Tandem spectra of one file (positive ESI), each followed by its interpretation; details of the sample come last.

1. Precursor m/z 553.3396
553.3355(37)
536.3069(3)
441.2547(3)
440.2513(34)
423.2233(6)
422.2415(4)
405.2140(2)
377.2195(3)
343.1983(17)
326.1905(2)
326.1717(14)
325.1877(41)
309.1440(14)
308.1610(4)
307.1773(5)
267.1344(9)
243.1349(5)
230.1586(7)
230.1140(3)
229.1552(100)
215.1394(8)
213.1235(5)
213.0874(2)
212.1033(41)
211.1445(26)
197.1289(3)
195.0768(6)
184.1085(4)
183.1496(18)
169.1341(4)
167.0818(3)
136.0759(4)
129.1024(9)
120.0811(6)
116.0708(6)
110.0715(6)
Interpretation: Low-mass fragments fit 129.1024 C6H13N2O+, 120.0811 C8H10N+, 116.0708 C5H10NO2+. No formula scored well. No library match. Retention time: 2.7 min.

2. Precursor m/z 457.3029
298.1850(10)
297.1815(100) C15H25N2O4+
279.1709(15) C15H23N2O3+
243.1345(5) C11H19N2O4+
198.1492(3)
197.1652(7) C11H21N2O+
185.1289(7) C9H17N2O2+
168.1023(3)
Interpretation: Ion formula probably C22H41N4O6+. Another ion of the same compound would help confirm this. Retention time: 2.7 min.

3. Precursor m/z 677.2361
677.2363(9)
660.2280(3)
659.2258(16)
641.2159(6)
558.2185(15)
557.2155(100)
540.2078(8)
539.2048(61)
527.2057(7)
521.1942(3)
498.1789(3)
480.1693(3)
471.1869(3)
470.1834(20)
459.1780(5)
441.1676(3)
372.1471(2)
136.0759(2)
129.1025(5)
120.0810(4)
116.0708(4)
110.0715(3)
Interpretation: Mass differences fit H2O to 659.2258. Low-mass fragments fit 129.1025 C6H13N2O+. Tentative formulas, best first: C35H37N2O12+ (97% of fragment height). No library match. Retention time: 2.8 min.

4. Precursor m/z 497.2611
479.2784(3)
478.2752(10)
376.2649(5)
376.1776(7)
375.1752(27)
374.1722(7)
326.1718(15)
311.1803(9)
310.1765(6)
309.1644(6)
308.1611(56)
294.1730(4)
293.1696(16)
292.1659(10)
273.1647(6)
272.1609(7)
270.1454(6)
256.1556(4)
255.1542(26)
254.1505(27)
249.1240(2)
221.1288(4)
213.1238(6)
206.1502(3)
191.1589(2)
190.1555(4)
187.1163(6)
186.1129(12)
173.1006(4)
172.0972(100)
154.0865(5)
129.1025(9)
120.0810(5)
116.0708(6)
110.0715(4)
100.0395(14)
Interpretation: Low-mass fragments fit 172.0972 C8H14NO3+, 154.0865 C8H12NO2+, 129.1025 C6H13N2O+, 116.0708 C5H10NO2+, 100.0395 C4H6NO2+. Tentative formulas, best first: C23H37N4O8+ (93% of fragment height). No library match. Retention time: 2.8 min.

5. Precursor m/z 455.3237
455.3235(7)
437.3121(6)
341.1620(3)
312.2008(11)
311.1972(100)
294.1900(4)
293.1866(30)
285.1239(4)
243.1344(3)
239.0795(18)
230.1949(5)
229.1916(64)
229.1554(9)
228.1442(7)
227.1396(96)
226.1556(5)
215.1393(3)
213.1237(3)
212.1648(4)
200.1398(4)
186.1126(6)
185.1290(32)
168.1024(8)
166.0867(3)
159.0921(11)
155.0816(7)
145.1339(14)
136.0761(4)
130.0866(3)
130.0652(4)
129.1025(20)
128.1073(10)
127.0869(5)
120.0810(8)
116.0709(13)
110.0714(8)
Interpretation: Low-mass fragments fit 159.0921 C10H11N2+, 155.0816 C7H11N2O2+, 145.1339 C7H17N2O+, 129.1025 C6H13N2O+, 128.1073 C7H14NO+, 120.0810 C8H10N+, 116.0709 C5H10NO2+. Tentative formulas, best first: C23H43N4O5+ (93% of fragment height); C21H48N2O6P+ (90% of fragment height). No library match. Retention time: 2.8 min.

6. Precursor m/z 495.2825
495.2800(13) C24H39N4O7+ precursor
478.2747(4)
477.2718(18) C24H37N4O6+ (loss of H2O)
379.1977(3)
375.2610(13) C17H35N4O5+
375.1752(9)
374.1719(69) C21H26O6+•
357.2501(2)
351.2034(35) C17H27N4O4+
311.1804(3)
310.1768(29) C15H24N3O4+
293.1696(4)
292.1661(51) C15H22N3O3+
275.1395(2)
272.1610(26) C12H22N3O4+
266.1140(19) C12H16N3O4+
255.1539(7)
254.1504(100) C12H20N3O3+
236.1398(3)
213.1239(2)
195.1132(3)
190.1554(12) C8H20N3O2+
186.1129(29) C9H16NO3+
183.1496(14) C10H19N2O+
172.1449(4)
168.1023(4)
155.1182(4)
129.1025(4) C6H13N2O+
100.0395(5) C4H6NO2+
Interpretation: C24H39N4O7+; most likely C24H38N4O7 as [M+H]+. No structure assigned. A better scan would help confirm this. Retention time: 2.8 min.

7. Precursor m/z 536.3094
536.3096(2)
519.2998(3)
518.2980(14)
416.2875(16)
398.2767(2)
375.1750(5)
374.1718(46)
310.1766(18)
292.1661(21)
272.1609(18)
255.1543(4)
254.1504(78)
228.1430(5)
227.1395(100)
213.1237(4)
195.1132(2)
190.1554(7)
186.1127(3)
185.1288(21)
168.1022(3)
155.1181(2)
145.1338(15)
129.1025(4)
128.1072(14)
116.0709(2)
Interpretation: Mass differences fit H2O to 518.2980. Low-mass fragments fit 145.1338 C7H17N2O+, 128.1072 C7H14NO+. Tentative formulas, best first: C26H42N5O7+ (95% of fragment height). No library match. Retention time: 2.8 min.

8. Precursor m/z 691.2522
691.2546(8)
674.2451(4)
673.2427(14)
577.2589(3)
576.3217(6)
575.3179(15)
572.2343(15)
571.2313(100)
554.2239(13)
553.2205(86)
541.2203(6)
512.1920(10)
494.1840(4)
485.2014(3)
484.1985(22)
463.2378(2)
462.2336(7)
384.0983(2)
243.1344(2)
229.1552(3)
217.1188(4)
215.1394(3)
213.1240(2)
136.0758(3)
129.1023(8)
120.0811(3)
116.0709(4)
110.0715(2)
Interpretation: Mass differences fit H2O to 673.2427. Low-mass fragments fit 129.1023 C6H13N2O+. Tentative formulas, best first: C36H39N2O12+ (91% of fragment height). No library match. Retention time: 2.9 min.

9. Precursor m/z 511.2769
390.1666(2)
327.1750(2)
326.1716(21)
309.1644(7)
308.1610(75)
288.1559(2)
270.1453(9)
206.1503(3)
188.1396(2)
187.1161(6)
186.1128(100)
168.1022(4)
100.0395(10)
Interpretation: Low-mass fragments fit 100.0395 C4H6NO2+. Tentative formulas, best first: C24H39N4O8+ (95% of fragment height). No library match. Retention time: 3.0 min.

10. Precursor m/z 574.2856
574.2859(37) C28H40N5O8+ precursor
455.2678(11)
454.2645(100) C21H36N5O6+
436.2539(9) C21H34N5O5+
346.1769(2)
116.0707(2)
Interpretation: Ion formula probably C28H40N5O8+. A better scan would help confirm this. Retention time: 3.0 min.

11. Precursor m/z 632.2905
632.2900(36) C34H42N5O5S+ precursor
614.2245(9)
613.2200(11)
513.2740(16)
512.3051(7)
512.2704(100)
497.2368(3)
494.2599(8)
425.2376(2)
136.0760(3)
129.1025(5) C6H13N2O+
120.0810(3)
116.0709(4)
Interpretation: Ion formula probably C34H42N5O5S+. Retention time: 3.0 min.

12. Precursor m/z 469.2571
469.2570(100) C24H33N6O4+ precursor
453.2334(4)
452.2302(25) C24H30N5O4+ (loss of NH3)
410.2086(1) C23H28N3O4+ (loss of CH5N3)
393.1811(1)
325.2127(6)
323.1912(2)
322.1881(22) C15H24N5O3+
313.1553(3) C18H21N2O3+
307.2023(3) C17H27N2O3+
306.1650(1)
305.1616(12) C15H21N4O3+
304.1775(6) C15H22N5O2+
287.1508(4) C15H19N4O2+
276.1825(3) C14H22N5O+
270.1233(1)
260.1582(1)
259.1559(14) C14H19N4O+
245.1292(2) C14H17N2O2+
244.1450(3) C14H18N3O+
243.2073(5) C13H27N2O2+
229.1542(1)
227.1396(7) C11H19N2O3+
217.1340(3) C13H17N2O+
185.1287(2) C9H17N2O2+
175.1193(1) C6H15N4O2+
166.0858(1)
157.1088(12) C6H13N4O+
145.1339(1) C7H17N2O+
140.0821(3) C6H10N3O+
129.1016(1) C6H13N2O+
128.1064(1)
120.0802(3) C8H10N+
116.0701(1) C5H10NO2+
115.0860(1) C5H11N2O+
112.0864(4) C5H10N3+
Interpretation: Tentatively Arg-Phe-Phe, NC(N)=NCCCC(N)C(=O)NC(Cc1ccccc1)C(=O)NC(Cc1ccccc1)C(=O)O or a related isomer (C24H32N6O4, [M+H]+). Retention time: 3.1 min.
Structure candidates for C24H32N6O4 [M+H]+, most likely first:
Arg-Phe-Phe, NC(N)=NCCCC(N)C(=O)NC(Cc1ccccc1)C(=O)NC(Cc1ccccc1)C(=O)O: 0.39
Phe-Arg-Phe, NC(N)=NCCCC(NC(=O)C(N)Cc1ccccc1)C(=O)NC(Cc1ccccc1)C(=O)O: 0.05
something else: 0.56

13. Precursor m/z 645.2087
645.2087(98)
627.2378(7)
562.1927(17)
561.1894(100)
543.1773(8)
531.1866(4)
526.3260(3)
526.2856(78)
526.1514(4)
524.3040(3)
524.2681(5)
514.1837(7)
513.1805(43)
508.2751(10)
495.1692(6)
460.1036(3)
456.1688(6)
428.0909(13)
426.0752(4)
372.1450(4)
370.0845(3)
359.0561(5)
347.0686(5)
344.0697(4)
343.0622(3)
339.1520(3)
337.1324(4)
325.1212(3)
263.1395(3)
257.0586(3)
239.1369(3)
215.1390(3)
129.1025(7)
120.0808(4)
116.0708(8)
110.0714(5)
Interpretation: Low-mass fragments fit 129.1025 C6H13N2O+, 116.0708 C5H10NO2+. No formula scored well. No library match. Retention time: 3.1 min.

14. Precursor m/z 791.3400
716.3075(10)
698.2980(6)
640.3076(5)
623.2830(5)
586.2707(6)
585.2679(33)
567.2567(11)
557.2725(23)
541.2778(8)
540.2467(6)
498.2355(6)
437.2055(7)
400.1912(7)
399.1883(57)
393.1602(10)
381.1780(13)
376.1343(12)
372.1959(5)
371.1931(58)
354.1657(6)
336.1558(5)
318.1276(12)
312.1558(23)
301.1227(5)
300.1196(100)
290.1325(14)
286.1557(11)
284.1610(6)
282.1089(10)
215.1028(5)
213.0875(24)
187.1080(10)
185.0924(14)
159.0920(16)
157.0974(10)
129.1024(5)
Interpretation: Mass differences fit C2H5NO2 to 716.3075. Low-mass fragments fit 159.0920 C10H11N2+, 157.0974 C7H13N2O2+, 129.1024 C6H13N2O+. Often a marker: 159.0920 (tryptophan immonium); isomers are possible. No formula scored well. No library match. Retention time: 3.1 min.

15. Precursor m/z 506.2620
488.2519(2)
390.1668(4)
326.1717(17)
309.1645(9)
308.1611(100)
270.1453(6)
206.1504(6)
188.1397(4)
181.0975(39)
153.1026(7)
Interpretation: Low-mass fragments fit 153.1026 C8H13N2O+. Tentative formulas, best first: C24H36N5O7+ (100% of fragment height). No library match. Retention time: 3.1 min.

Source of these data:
Organism or sample type: Streptomyces sp.
Acquired on: Q Exactive
This injection: time: 14 days; extract: methanol; method: C18 reversed phase, positive mode DDA, Q Exactive; medium: ISP-2 agar; material: culture extract
Dataset: 100 actinobacteria strains in ISP-2 media
